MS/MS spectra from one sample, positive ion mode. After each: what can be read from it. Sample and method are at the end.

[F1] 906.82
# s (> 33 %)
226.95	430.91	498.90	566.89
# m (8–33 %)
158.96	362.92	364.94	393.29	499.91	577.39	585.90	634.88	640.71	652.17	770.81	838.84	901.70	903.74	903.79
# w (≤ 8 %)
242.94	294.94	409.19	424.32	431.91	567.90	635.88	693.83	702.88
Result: Reads as salt cluster ion (C13H13O26Na14+). A better scan would help confirm this. Retention 9.9 min.

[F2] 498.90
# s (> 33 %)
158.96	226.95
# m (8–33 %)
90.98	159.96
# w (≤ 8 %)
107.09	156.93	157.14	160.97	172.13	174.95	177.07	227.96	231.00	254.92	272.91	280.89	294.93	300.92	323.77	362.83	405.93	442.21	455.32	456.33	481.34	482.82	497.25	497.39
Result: Reads as inorganic or metal-containing ion. Retention 9.9 min.

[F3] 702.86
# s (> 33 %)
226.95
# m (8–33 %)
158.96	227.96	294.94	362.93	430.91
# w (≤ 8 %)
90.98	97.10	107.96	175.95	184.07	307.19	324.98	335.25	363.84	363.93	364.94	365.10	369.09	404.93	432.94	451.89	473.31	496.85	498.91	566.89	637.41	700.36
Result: Reads as salt cluster ion (C7H14O21P2Na9+). Retention 10.2 min.

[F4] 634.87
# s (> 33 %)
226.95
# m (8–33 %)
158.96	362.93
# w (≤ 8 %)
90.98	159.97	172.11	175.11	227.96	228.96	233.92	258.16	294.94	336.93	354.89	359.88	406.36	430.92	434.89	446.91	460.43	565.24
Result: Reads as inorganic or metal-containing ion. Retention 10.2 min.

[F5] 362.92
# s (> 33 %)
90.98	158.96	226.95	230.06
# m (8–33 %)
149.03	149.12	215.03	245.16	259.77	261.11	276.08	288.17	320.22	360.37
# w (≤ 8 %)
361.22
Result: Reads as inorganic or metal-containing ion. A better scan would help confirm this. Retention 10.4 min.

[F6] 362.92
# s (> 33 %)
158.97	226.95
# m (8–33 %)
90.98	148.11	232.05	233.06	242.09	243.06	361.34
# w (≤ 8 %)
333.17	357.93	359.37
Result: Reads as inorganic or metal-containing ion. Retention 10.4 min.

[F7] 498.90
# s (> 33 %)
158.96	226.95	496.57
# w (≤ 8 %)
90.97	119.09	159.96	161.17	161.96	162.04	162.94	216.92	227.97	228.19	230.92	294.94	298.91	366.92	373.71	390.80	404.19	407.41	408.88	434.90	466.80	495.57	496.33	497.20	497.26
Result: Reads as inorganic or metal-containing ion. Retention 10.4 min.

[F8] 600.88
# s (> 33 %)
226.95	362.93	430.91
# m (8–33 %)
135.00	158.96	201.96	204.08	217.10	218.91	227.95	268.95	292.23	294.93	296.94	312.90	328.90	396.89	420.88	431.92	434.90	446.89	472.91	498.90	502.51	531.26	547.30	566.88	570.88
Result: Reads as inorganic or metal-containing ion. A better scan would help confirm this. Retention 10.6 min.

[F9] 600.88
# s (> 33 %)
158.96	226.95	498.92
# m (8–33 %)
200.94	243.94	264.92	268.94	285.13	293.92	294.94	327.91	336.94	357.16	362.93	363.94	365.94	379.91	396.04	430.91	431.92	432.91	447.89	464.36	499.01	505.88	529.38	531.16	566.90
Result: Reads as inorganic or metal-containing ion. A better scan would help confirm this. Retention 10.6 min.

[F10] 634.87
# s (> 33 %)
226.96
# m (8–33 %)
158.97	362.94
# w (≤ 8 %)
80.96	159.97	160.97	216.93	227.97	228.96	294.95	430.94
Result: Reads as inorganic or metal-containing ion. Retention 10.8 min.

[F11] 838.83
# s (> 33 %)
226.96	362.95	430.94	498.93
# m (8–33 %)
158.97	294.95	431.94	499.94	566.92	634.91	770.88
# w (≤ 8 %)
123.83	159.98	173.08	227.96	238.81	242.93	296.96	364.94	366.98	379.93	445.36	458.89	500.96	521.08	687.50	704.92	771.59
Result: Reads as salt cluster ion (C12H12O24Na13+). A better scan would help confirm this. Retention 10.8 min.

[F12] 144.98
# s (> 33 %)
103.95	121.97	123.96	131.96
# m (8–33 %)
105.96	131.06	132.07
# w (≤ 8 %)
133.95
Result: Reads as inorganic or metal-containing ion. Retention 10.9 min.

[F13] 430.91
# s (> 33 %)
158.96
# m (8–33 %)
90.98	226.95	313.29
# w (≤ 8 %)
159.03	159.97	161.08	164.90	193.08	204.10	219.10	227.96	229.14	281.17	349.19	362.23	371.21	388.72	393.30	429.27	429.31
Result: Reads as inorganic or metal-containing ion. Retention 10.9 min.

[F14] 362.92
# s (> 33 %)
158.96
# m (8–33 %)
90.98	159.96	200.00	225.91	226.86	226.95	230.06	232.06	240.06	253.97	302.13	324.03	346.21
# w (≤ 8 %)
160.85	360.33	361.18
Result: Reads as inorganic or metal-containing ion. A better scan would help confirm this. Retention 10.9 min.

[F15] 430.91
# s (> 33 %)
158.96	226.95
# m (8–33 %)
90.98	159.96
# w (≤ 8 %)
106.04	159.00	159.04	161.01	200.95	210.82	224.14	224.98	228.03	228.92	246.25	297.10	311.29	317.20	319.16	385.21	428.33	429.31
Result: Reads as salt cluster ion (C6O6F9Na4+). Retention 10.9 min.

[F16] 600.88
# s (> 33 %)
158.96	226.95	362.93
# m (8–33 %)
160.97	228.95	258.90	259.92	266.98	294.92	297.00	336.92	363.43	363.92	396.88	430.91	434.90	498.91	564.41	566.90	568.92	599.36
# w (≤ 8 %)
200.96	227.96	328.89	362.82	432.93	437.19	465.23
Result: Reads as inorganic or metal-containing ion. A better scan would help confirm this. Retention 11.1 min.

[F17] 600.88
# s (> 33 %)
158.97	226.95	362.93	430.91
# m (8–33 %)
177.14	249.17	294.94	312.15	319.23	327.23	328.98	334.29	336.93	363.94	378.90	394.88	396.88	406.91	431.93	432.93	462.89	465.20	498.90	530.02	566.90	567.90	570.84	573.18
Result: Reads as inorganic or metal-containing ion. A better scan would help confirm this. Retention 11.2 min.

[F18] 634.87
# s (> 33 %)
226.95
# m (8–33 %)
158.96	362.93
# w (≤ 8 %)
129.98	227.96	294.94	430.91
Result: Reads as inorganic or metal-containing ion. Retention 11.3 min.

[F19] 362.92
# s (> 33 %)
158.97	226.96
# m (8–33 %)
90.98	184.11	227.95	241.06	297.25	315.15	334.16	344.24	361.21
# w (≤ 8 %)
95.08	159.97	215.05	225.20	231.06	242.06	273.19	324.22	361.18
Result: Reads as inorganic or metal-containing ion. A better scan would help confirm this. Retention 11.4 min.

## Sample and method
Source given for the study: Scleractinia
Instrument: maXis
Preparation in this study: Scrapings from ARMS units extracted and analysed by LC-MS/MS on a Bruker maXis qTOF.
Sample: method: maXis qTOF LC-MS; material: ARMS unit scrapings; setting: coral reef with pH gradient, Papua New Guinea
Dataset: Papua New Guinea pH gradient ARMS
